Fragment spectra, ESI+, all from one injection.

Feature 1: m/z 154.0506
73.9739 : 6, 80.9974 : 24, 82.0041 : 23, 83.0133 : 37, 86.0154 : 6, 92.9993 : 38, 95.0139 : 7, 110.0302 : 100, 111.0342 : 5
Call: Fragments with one fitting formula: 95.0139 C5H3O2+, 83.0133 C4H3O2+. Retention time: 0.3 min.

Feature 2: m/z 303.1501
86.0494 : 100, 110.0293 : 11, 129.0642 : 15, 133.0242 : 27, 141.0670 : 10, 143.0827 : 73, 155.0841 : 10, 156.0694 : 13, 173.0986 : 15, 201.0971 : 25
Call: Unassigned. Retention time: 0.5 min.

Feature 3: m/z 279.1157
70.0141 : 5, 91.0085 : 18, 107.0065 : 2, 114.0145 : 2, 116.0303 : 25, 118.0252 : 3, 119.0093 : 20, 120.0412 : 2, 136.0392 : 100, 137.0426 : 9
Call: Candidate ion formulas, none certain: C14H19N2O2S+ (64% of fragment height). Retention time: 0.7 min.

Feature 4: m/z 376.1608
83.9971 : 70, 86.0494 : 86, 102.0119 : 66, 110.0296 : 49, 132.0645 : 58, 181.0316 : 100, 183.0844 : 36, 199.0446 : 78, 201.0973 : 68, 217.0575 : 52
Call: Fragments with one fitting formula: 132.0645 C5H10NO3+. Retention time: 1.0 min.

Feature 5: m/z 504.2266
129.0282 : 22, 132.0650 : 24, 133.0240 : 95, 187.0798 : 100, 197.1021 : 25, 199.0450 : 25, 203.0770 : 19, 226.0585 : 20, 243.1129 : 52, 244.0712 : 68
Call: Fragments with one fitting formula: 132.0650 C5H10NO3+. Retention time: 1.3 min.

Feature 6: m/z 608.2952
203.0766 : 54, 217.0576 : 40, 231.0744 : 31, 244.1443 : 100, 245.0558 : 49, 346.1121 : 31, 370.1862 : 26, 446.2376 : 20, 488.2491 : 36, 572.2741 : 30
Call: Mass differences fit 2 H2O to 572.2741, C6H10O5 to 446.2376. Retention time: 1.9 min.

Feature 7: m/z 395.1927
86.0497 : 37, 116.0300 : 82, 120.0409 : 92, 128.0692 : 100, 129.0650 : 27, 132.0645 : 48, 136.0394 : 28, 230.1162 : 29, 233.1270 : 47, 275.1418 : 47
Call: Fragments with one fitting formula: 132.0645 C5H10NO3+. Retention time: 2.0 min.

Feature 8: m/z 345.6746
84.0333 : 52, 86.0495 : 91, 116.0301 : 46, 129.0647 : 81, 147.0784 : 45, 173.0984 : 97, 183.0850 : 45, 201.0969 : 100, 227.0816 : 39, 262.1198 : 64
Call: No annotation. Retention time: 2.0 min.

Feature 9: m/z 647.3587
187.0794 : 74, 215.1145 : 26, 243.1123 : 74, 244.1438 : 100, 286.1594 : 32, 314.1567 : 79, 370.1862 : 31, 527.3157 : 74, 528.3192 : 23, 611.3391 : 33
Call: Mass differences fit 2 H2O to 611.3391. Retention time: 2.3 min.

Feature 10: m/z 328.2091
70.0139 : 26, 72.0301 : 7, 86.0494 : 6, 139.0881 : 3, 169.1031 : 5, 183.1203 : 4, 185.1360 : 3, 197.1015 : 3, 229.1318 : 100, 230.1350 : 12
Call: Not annotated. Retention time: 2.6 min.

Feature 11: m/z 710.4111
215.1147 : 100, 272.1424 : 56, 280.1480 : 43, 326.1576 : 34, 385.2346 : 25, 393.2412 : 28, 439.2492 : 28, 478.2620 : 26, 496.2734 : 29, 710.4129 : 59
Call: Candidate ion formulas, none certain: C44H56NO7+ (90% of fragment height). Retention time: 3.0 min.

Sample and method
Instrument: impact HD
Preparation in this study: Culture extracts by C18 SPE, resuspended in 80% methanol with amitriptyline standard; UltiMate 3000 UPLC, Kinetex C18 column (50x2.1 mm), Maxis Q-TOF, ESI positive, 5-100% acetonitrile gradient.
This injection: extract: water; run type: medium control; setting: growth temperature 28 C; medium: DSMZ medium 535
Study: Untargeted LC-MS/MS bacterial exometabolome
